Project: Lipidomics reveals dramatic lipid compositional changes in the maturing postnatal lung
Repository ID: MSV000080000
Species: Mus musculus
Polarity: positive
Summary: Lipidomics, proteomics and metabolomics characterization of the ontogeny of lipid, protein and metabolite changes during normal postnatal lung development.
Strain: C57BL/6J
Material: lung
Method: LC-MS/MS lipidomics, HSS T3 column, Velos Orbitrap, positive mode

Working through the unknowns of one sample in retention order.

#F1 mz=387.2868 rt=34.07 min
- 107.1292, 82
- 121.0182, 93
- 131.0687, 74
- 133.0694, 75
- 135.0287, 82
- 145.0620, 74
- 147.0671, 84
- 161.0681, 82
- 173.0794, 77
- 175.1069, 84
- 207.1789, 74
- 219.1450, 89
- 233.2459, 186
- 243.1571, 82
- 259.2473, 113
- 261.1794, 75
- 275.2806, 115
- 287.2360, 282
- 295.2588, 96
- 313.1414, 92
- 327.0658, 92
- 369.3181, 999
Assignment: Ion formula C25H39O3+; adduct and structure open. A better scan would help confirm this. Some main peaks are unassigned, so the spectrum may be mixed.

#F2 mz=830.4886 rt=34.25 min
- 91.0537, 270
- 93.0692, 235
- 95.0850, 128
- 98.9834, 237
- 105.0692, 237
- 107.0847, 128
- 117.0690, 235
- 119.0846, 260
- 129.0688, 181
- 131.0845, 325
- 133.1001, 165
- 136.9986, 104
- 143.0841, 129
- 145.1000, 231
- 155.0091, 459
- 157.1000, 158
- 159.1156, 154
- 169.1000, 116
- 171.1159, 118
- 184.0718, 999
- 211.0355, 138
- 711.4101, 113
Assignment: Probably PS 40:9, C46H72NO10P, as [M+H]+. (p = 0.74).
Peak assignments: 711.4101 C45H60O5P+ | 211.0355 C6H12O6P+ | 184.0718 C5H15NO4P+ | 171.1159 C13H15+ | 169.1000 C13H13+ | 159.1156 C12H15+ | 157.1000 C12H13+ | 155.0091 C3H8O5P+ | 145.1000 C11H13+ | 143.0841 C11H11+ | 136.9986 C3H6O4P+ | 133.1001 C10H13+ | 131.0845 C10H11+ | 129.0688 C10H9+ | 119.0846 C9H11+ | 117.0690 C9H9+ | 107.0847 C8H11+ | 105.0692 C8H9+ | 98.9834 H4O4P+ | 95.0850 C7H11+ | 93.0692 C7H9+ | 91.0537 C7H7+

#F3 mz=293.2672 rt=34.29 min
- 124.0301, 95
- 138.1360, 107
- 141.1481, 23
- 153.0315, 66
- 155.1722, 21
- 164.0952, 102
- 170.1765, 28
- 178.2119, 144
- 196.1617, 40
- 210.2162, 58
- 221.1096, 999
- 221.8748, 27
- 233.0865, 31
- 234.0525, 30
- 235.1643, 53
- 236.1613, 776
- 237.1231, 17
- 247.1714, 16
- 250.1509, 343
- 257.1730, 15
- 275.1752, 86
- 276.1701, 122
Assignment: Ion formula C17H33N4+; adduct and structure open. A better scan would help confirm this. Some main peaks are unassigned, so the spectrum may be mixed.
